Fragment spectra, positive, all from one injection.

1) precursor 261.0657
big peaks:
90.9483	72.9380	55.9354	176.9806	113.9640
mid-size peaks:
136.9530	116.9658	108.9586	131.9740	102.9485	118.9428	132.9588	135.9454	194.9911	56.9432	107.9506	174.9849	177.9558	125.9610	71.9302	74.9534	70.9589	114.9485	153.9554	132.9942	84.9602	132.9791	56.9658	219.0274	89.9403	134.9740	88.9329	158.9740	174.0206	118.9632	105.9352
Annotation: Likely inorganic or metal-containing ion. Retention time: 145 s.

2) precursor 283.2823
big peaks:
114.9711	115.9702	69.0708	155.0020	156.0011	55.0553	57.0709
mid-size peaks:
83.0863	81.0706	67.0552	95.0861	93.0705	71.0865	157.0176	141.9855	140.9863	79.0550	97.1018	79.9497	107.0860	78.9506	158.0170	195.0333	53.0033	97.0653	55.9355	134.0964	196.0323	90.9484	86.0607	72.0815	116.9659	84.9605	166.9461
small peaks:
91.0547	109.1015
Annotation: Low-mass fragments fit 83.0863 C6H11+, 81.0706 C6H9+, 79.0550 C6H7+, 72.0815 C4H10N+, 71.0865 C5H11+, 69.0708 C5H9+, 67.0552 C5H7+. Retention time: 146 s.

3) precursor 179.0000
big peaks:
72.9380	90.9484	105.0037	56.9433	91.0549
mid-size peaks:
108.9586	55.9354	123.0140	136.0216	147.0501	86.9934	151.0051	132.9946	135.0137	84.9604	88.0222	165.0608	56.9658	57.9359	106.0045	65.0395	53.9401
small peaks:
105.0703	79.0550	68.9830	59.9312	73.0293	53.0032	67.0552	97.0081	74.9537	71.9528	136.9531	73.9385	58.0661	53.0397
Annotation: Likely iron adduct ion: FeC4H11O4+. Retention time: 147 s.

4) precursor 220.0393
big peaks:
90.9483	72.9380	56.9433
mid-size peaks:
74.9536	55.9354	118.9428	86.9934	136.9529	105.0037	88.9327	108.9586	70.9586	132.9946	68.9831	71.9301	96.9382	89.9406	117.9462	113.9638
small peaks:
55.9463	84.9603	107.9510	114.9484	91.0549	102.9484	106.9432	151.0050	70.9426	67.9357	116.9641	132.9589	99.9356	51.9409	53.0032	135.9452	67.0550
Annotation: Likely inorganic or metal-containing ion. Retention time: 161 s.

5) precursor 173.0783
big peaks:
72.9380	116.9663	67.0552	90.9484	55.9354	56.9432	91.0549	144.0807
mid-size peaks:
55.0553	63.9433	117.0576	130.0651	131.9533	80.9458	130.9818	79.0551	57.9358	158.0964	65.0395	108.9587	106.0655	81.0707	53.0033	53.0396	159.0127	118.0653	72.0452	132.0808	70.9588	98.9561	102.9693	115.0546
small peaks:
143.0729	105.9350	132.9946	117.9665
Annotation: Likely formula C6H14O4 ([M+Na]+, ion C6H14NaO4+). Some main peaks are unassigned, so the spectrum may be mixed. Retention time: 176 s.

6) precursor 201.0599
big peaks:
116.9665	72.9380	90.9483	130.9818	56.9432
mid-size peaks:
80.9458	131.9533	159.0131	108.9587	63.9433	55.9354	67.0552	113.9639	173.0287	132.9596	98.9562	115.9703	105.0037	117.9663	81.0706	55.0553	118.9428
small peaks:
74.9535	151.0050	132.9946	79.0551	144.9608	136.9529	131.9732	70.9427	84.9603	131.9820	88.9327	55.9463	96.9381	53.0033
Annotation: Precursor loses C3H6 to 159.0131. Low-mass fragments fit 81.0706 C6H9+, 67.0552 C5H7+. Retention time: 181 s.

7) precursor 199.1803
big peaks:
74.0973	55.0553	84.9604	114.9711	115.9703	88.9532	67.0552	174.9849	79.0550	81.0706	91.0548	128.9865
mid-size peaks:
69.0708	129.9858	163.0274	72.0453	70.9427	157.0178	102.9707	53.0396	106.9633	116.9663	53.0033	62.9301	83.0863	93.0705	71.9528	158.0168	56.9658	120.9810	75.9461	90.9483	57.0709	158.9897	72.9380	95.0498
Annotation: Tentative composition C11H23N2O+. Some main peaks are unassigned, so the spectrum may be mixed. Retention time: 183 s.

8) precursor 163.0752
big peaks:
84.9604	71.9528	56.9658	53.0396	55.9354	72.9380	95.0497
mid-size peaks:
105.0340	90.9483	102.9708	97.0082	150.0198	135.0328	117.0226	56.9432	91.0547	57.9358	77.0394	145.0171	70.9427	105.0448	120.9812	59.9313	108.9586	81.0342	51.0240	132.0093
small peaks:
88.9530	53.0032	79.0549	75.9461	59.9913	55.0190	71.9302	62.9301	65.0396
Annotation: Likely formula C10H10O2 ([M+H]+, ion C10H11O2+). Some main peaks are unassigned, so the spectrum may be mixed. Retention time: 183 s.

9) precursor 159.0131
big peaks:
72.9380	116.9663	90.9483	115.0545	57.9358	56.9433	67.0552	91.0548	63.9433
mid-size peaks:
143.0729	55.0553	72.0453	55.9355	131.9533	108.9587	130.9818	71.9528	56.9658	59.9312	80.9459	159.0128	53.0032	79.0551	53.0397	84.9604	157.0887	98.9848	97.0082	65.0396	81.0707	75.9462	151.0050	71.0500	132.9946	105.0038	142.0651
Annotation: Precursor loses C2H4 to 130.9818, C3H6 to 116.9663. Low-mass fragments fit 79.0551 C6H7+, 71.0500 C4H7O+, 67.0552 C5H7+. Retention time: 184 s.

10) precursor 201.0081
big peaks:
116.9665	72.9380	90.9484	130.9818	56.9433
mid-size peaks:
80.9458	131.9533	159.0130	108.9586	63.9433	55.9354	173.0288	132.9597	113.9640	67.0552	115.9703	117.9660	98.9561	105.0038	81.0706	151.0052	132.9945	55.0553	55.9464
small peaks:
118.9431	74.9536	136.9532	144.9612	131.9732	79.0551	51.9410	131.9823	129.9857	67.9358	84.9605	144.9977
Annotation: Likely inorganic or metal-containing ion. Retention time: 186 s.

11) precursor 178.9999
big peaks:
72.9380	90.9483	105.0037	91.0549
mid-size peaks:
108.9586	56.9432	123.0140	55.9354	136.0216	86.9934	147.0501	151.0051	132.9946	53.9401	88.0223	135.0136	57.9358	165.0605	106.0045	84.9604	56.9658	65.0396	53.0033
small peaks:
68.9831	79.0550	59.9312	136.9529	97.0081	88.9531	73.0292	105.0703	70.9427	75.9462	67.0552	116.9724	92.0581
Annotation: Likely iron adduct ion: FeC4H11O4+. Retention time: 186 s.

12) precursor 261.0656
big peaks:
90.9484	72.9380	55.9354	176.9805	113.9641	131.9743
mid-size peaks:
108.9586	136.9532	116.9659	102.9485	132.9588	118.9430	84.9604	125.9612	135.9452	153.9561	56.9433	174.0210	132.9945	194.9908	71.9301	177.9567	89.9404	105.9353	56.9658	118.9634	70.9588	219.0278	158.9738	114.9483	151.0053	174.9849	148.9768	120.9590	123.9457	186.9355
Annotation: Likely inorganic or metal-containing ion. Retention time: 197 s.

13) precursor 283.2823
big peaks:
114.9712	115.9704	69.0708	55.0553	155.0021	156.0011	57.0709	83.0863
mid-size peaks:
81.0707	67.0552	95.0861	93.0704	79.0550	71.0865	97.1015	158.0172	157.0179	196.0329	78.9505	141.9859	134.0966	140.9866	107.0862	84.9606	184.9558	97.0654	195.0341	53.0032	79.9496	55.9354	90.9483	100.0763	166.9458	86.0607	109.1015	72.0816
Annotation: Low-mass fragments fit 83.0863 C6H11+, 81.0707 C6H9+, 79.0550 C6H7+, 72.0816 C4H10N+, 71.0865 C5H11+, 69.0708 C5H9+. Retention time: 203 s.

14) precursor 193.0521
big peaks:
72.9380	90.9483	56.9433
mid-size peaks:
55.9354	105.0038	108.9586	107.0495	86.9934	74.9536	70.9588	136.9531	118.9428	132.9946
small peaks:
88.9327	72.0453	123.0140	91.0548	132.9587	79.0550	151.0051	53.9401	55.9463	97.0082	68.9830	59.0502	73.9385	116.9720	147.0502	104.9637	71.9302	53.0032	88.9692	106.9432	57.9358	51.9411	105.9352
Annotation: Likely iron adduct ion: FeC6H17O3+. Retention time: 204 s.

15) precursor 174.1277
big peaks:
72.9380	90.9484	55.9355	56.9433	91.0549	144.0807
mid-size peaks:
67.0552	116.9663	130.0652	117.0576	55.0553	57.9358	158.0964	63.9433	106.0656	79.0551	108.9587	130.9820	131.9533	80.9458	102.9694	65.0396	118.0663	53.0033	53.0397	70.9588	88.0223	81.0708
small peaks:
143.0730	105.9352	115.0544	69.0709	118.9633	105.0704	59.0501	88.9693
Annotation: Likely formula C12H15N ([M+H]+, ion C12H16N+). Some main peaks are unassigned, so the spectrum may be mixed. Retention time: 204 s.

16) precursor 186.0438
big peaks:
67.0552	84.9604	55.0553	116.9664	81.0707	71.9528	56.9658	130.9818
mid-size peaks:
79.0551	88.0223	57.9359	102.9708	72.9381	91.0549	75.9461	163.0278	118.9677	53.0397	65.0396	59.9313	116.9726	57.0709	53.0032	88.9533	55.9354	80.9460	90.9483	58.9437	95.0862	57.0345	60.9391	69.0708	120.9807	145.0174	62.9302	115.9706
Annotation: Low-mass fragments fit 81.0707 C6H9+, 79.0551 C6H7+, 69.0708 C5H9+, 67.0552 C5H7+. Retention time: 212 s.

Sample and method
Species: Desmonostoc muscorum
Mass spectrometer: Q Exactive Focus
Preparation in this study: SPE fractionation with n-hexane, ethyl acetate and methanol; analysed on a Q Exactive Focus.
Material: cyanobacterial biomass extract
Method: Q Exactive Focus
Strain: LEGE 12446
Project: Desmonostoc muscorum LEGE 12446
Keywords: Cyanobacteria, Natural Products
Accession: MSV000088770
